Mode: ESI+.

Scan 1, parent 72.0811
53.0392	1
55.0184	1
55.0548	70	C4H7+ (NH3 lost)
56.0500	2
56.0581	3
57.0579	22
72.0812	100	C4H10N+ (precursor)
ID: Tentative composition C4H10N+. Eluted at 1.3 min.

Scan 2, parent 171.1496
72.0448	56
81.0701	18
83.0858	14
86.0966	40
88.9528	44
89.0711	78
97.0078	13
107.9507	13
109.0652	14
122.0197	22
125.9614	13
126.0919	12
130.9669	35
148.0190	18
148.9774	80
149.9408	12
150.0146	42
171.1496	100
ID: The ion is C9H19N2O+. Some main peaks are unassigned, so the spectrum may be mixed. Eluted at 1.3 min.

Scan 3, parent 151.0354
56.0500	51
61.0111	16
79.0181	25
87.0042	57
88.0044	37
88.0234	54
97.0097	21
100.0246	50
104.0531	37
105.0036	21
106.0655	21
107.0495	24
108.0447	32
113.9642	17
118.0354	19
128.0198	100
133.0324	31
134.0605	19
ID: Unassigned. Eluted at 1.4 min.

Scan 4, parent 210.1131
69.0703	11	C5H9+
70.0655	31	C4H8N+
84.0810	16	C5H10N+
86.0966	18	C5H12N+
86.9558	7
88.9528	17
95.0857	5	C7H11+
96.0446	68	C5H6NO+
112.0872	6
114.0668	8
120.0812	36	C8H10N+ (C3H6O3 lost)
126.0554	6	C6H8NO2+ (C5H8O lost)
147.9902	5
165.1026	8
192.1026	6	C11H14NO2+ (H2O lost)
193.0981	6
194.0818	6	C10H12NO3+ (CH4 lost)
210.1132	100	C11H16NO3+ (precursor)
ID: Tentative composition C11H16NO3+. Eluted at 1.4 min.

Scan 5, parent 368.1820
60.0449	22	C2H6NO+
70.0656	46	C4H8N+
72.0812	100	C4H10N+
84.0810	34	C5H10N+
86.0967	57	C5H12N+
110.0716	77	C5H8N3+
116.0710	69	C5H10NO2+
120.0812	26	C8H10N+
130.0867	19	C6H12NO2+
136.0764	38	C8H10NO+
143.0820	17	C6H11N2O2+
159.1131	48	C7H15N2O2+
173.0924	17	C7H13N2O3+
182.0820	45	C9H12NO3+
187.1087	34	C8H15N2O3+
197.0931	32	C9H13N2O3+
209.1403	20
269.1130	35
ID: [M+H]+ of C17H25N3O6; a weak lead is Thr-Thr-Phe, CC(O)C(N)C(=O)NC(C(=O)NC(Cc1ccccc1)C(=O)O)C(C)O or something close to it. This scan alone may not settle the call. Eluted at 1.4 min.
Possible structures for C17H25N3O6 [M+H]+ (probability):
Thr-Thr-Phe, CC(O)C(N)C(=O)NC(C(=O)NC(Cc1ccccc1)C(=O)O)C(C)O, p=54%
none of these, p=46%

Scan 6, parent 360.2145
69.0703	2
70.0655	6	C4H8N+
72.0812	7	C4H10N+
74.0604	3
84.0810	6	C5H10N+
86.0966	100	C5H12N+
87.1000	7
102.0916	13	C5H12NO+
110.0717	3
116.0709	2
120.0813	4
123.1173	4
129.1028	5	C6H13N2O+
147.1130	2
199.1814	31	C11H23N2O+
200.1849	4
227.1758	11	C12H23N2O2+
247.1293	6	C10H19N2O5+
ID: Ion C16H30N3O6+, likely [M+H]+ of C16H29N3O6; structure open. Eluted at 1.4 min.
Possible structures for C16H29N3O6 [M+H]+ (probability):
Ile-Ile-Asp, CCC(C)C(N)C(=O)NC(C(=O)NC(CC(=O)O)C(=O)O)C(C)CC, p=11%
Ile-Leu-Asp, CCC(C)C(N)C(=O)NC(CC(C)C)C(=O)NC(CC(=O)O)C(=O)O, p=9%
Leu-Ile-Asp, CCC(C)C(NC(=O)C(N)CC(C)C)C(=O)NC(CC(=O)O)C(=O)O, p=8%
Leu-Leu-Asp, CC(C)CC(N)C(=O)NC(CC(C)C)C(=O)NC(CC(=O)O)C(=O)O, p=6%
none of these, p=66%

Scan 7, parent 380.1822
70.0655	3
72.0811	55	C4H10N+
74.0603	6	C3H8NO+
84.0810	3
86.0966	4	C5H12N+
110.0716	3
120.0812	100	C8H10N+
121.0845	8
128.1075	3
136.0763	2
173.1290	5	C8H17N2O2+
182.0819	3
201.1241	5	C9H17N2O3+
216.0983	3
219.1495	41	C13H19N2O+
220.1530	7
247.1443	11	C14H19N2O2+
281.1135	11	C13H17N2O5+ (C5H9NO lost)
ID: [M+H]+ of C18H25N3O6; a weak lead is Val-Phe-Asp, CC(C)C(N)C(=O)NC(Cc1ccccc1)C(=O)NC(CC(=O)O)C(=O)O or something close to it. Likely class: Polypeptides. Eluted at 1.4 min.
Possible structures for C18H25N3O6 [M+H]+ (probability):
Val-Phe-Asp, CC(C)C(N)C(=O)NC(Cc1ccccc1)C(=O)NC(CC(=O)O)C(=O)O, p=62%
none of these, p=38%

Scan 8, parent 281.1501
69.0339	1	C4H5O+
70.0655	2	C4H8N+
72.0812	4	C4H10N+
84.0810	4	C5H10N+
86.0967	8	C5H12N+
87.0443	4	C4H7O2+
110.0716	2
116.0711	1	C5H10NO2+
120.0813	5	C8H10N+
129.1027	2	C6H13N2O+
130.0869	2	C6H12NO2+
147.0923	27	C9H11N2+
147.1131	1	C6H15N2O2+
148.0955	3
168.1136	2
177.1028	1	C10H13N2O+
195.1138	12	C10H15N2O2+ (C4H6O2 lost)
281.1501	100	C14H21N2O4+ (precursor)
ID: Tentative composition C14H21N2O4+. Eluted at 1.5 min.

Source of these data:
Source: Mus musculus
Instrument: Q-Exactive
Study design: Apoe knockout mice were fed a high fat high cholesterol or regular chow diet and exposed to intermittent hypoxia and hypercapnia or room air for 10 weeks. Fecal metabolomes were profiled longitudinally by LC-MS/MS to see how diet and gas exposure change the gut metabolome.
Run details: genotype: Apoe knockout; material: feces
Title: ApoEKO IHC mousegut
Accession: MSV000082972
